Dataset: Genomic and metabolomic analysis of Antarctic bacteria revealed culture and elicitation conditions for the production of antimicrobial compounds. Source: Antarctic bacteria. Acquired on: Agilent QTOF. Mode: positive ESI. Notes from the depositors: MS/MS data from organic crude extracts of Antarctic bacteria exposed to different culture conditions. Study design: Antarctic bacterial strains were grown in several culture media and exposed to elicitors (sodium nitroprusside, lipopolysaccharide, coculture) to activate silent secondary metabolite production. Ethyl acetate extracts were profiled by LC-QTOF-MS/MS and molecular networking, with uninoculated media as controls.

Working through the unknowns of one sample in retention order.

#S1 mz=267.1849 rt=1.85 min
51.0204	36
53.0373	43	C4H5+
57.9845	14
65.0377	43	C5H5+
66.0438	48
77.0375	35	C6H5+
80.0481	79	C5H6N+
91.0497	14
92.0442	14
92.0574	24
101.0343	12
107.0590	97	C6H7N2+
113.0341	26
115.0514	19
117.0576	15
118.0662	34	C8H8N+
128.0598	45
129.0509	25
129.0716	12
130.0607	10
139.0531	100	C11H7+
140.0476	54	C10H6N+
141.0576	22
154.0626	15
155.0731	15
165.0540	12
165.0682	9	C13H9+
166.0635	67	C12H8N+
167.0703	94
168.0787	40	C12H10N+ (loss of C6H13N)
181.0743	55	C12H9N2+ (loss of C6H14)
182.0739	16
182.0915	18
183.0887	21
184.0931	10
193.0690	11
-> Tentative composition C18H23N2+. Confidence 0.59.
Chance of each structure for C18H22N2 [M+H]+: 1-N-cyclohexyl-4-N-phenylbenzene-1,4-diamine, c1ccc(Nc2ccc(NC3CCCCC3)cc2)cc1 7% | 4-N-cyclohexyl-4-N-phenylbenzene-1,4-diamine, Nc1ccc(N(c2ccccc2)C2CCCCC2)cc1 4% | something else 89%

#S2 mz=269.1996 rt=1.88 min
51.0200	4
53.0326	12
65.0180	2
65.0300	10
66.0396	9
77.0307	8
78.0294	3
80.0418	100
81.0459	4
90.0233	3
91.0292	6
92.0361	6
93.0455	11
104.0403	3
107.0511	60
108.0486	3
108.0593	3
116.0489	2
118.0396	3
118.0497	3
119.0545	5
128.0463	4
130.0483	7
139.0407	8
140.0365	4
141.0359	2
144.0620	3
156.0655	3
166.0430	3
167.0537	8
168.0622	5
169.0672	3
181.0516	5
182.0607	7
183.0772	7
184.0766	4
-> Ion formula C18H25N2+; adduct and structure open. A better scan would help confirm this. Much of the strong signal is not assigned to this ion.

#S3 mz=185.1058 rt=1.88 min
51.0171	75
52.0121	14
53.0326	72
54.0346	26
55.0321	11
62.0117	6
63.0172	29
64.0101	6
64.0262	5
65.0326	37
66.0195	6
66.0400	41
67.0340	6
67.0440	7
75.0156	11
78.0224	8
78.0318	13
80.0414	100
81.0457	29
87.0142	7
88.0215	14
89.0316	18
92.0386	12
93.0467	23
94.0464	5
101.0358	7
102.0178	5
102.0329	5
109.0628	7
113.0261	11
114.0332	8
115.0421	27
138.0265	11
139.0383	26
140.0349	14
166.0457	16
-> Ion formula C12H13N2+; adduct and structure open. A better scan would help confirm this. Much of the strong signal is not assigned to this ion.

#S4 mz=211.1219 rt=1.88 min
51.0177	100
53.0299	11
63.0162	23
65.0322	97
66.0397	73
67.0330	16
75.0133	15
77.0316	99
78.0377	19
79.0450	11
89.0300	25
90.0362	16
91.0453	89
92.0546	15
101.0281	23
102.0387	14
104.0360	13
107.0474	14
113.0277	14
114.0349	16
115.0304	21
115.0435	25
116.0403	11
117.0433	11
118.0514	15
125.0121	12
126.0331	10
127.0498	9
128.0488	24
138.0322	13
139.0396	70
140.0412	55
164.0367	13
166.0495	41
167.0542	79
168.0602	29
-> Tentative composition C14H15N2+. A better scan would help confirm this. Much of the strong signal is not assigned to this ion.

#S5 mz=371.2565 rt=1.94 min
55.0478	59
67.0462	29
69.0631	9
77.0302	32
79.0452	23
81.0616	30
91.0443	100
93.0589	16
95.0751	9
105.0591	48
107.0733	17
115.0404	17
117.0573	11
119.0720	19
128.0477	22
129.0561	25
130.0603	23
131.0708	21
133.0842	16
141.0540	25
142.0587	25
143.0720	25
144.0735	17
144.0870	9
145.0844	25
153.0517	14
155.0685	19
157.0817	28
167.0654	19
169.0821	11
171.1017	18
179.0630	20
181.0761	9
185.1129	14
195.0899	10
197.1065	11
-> Tentative composition C24H35O3+. A better scan would help confirm this. Much of the strong signal is not assigned to this ion.

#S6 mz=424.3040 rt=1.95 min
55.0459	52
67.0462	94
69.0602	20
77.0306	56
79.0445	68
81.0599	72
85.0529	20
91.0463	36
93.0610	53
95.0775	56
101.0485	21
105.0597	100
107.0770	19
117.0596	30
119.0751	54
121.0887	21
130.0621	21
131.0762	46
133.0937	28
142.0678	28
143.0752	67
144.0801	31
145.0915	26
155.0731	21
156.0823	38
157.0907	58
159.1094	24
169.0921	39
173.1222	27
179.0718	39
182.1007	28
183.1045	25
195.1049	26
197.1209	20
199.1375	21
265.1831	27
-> Ion formula C24H42NO5+; adduct and structure open. A better scan would help confirm this. Much of the strong signal is not assigned to this ion.

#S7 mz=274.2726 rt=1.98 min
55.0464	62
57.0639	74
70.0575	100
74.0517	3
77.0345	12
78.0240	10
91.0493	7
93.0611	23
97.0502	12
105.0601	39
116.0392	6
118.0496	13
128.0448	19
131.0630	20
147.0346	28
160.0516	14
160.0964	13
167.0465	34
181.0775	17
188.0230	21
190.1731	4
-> Ion formula C16H36NO2+; adduct and structure open. A better scan would help confirm this. Much of the strong signal is not assigned to this ion.

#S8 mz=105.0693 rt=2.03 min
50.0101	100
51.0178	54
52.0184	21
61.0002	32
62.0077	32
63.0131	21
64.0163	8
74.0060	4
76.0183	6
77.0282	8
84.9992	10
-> Ion formula C8H9+; adduct and structure open. Much of the strong signal is not assigned to this ion.

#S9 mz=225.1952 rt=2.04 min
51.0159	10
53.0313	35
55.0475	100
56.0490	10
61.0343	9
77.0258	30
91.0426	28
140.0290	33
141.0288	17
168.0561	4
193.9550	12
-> Ion formula C13H25N2O+; adduct and structure open. A better scan would help confirm this. Much of the strong signal is not assigned to this ion.

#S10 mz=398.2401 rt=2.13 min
58.0562	25
61.0080	8
62.9736	5
103.0402	18	C4H7O3+
104.0423	100
105.0566	26
106.0549	34
115.0450	29
132.0424	88
135.0114	20
144.0563	32
147.0265	17
160.0341	19
164.0126	26
175.0498	47
183.0718	15	C6H12N2NaO3+
202.0635	33
-> C21H33N3NaO3+; most likely C21H33N3O3 as [M+Na]+. No structure assigned. Another ion of the same compound would help confirm this. Confidence 0.75.

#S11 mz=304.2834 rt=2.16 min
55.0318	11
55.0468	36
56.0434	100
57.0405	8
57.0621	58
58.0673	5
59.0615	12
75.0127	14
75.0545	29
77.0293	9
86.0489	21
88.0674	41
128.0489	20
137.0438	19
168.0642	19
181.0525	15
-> Tentative composition C17H38NO3+. Another ion of the same compound would help confirm this. Much of the strong signal is not assigned to this ion.

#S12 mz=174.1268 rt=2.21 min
50.0119	21
51.0220	98	C4H3+
52.0243	6
53.0382	9	C4H5+
54.0315	5
63.0224	37	C5H3+
64.0283	4
65.0374	87	C5H5+
66.0399	5
67.0383	7
74.0140	25
75.0240	18
77.0382	100	C6H5+ (loss of C6H11N)
78.0420	33
80.0459	6
89.0107	10
89.0386	85	C7H5+ (loss of C5H11N)
90.0401	38
91.0542	68	C7H7+ (loss of C5H9N)
92.0567	18
93.0559	10
101.0381	17	C8H5+ (loss of C4H11N)
102.0340	9	C7H4N+ (loss of C5H12)
103.0518	19
115.0527	79	C9H7+ (loss of C3H9N)
116.0435	10
116.0620	14
117.0533	31
126.0385	8
127.0380	10
127.0541	11
128.0597	19
130.0660	17	C9H8N+ (loss of C3H8)
143.0740	28
154.0618	3
158.0905	10
-> Tentatively 2,2,4-Trimethyl-1,2-dihydroquinoline, CC1=CC(C)(C)Nc2ccccc21 (C12H15N, [M+H]+). Confidence 0.55.
Chance of each structure for C12H15N [M+H]+: 2,2,4-Trimethyl-1,2-dihydroquinoline, CC1=CC(C)(C)Nc2ccccc21 55% | something else 45%

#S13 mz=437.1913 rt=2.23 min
57.0697	73	C4H9+
70.0276	77
77.0369	44
88.0196	35
91.0511	50
94.0483	62
95.0502	28
95.0873	35
107.0580	23
116.0571	60
118.0635	68
120.0445	85
120.0783	18
126.9669	41
131.0460	50	C7H8NaO+
167.0709	26	C9H11O3+
168.0650	40
171.0393	42
193.1014	38	C15H13+
200.0212	100
210.0674	31
222.8965	41
231.9336	6
249.1277	77	C18H17O+
298.2698	36
-> Tentative composition C24H30NaO6+. A better scan would help confirm this. Confidence 0.85.
Chance of each structure for C24H30O6 [M+Na]+: Eplerenone, COC(=O)C1CC2=CC(=O)CCC2(C)C23OC2CC2(C)C(CCC24CCC(=O)O4)C13 24% | something else 76%

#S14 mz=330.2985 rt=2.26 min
51.0233	9	C4H3+
53.0365	4
55.0533	32	C4H7+
57.0690	63	C4H9+
58.0634	22	C3H8N+
58.0718	16
65.0366	6
67.0563	8
68.0453	19
70.0641	50	C4H8N+
78.0475	17
87.0425	100	C4H7O2+
88.0450	14
88.0809	10
93.0684	3
107.0470	16
107.0690	26	C4H11O3+
117.0707	5	C9H9+
118.0602	13
121.0462	6
130.0683	9
143.0872	28
144.0774	16
147.0784	12
155.0677	7
159.0655	6
168.0745	8
202.0714	6
218.0023	8
241.0675	12
285.1284	8
-> Tentative composition C19H40NO3+. Confidence 0.80.

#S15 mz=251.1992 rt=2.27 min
51.0236	18	C4H3+
53.0367	35
55.0541	100	C4H7+
67.0529	63	C5H7+
77.0368	64	C6H5+
79.0555	27	C6H7+
91.0516	73
93.0691	16	C7H9+
113.0358	11
115.0476	11
116.0548	12
128.0577	26
143.0717	18
241.0836	16
-> Tentative composition C16H27O2+. A better scan would help confirm this. Confidence 0.71.

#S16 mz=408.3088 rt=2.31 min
55.0535	79	C4H7+
67.0521	48
69.0294	9
69.0667	9
77.0343	21
79.0529	25	C6H7+
81.0682	72	C6H9+
85.0627	10
91.0533	29	C7H7+
93.0692	56	C7H9+
95.0844	28	C7H11+
105.0681	100	C8H9+
107.0845	36	C8H11+
108.0870	14
115.0500	14
119.0865	29	C9H11+
121.0615	11
121.0965	11
123.0785	12	C8H11O+
123.1096	9
127.0538	9	C10H7+
130.0789	22
131.0822	10
133.1010	33	C10H13+
143.0813	21
144.0897	12
145.0990	9
147.1168	16	C11H15+
155.0834	23
156.0913	16
157.1014	13	C12H13+
158.1049	13
169.0991	22	C13H13+
171.1140	25
185.1263	13
252.0980	10
-> C24H42NO4+; most likely C24H38O4 as [M+NH4]+. No structure assigned. Confidence 0.72.
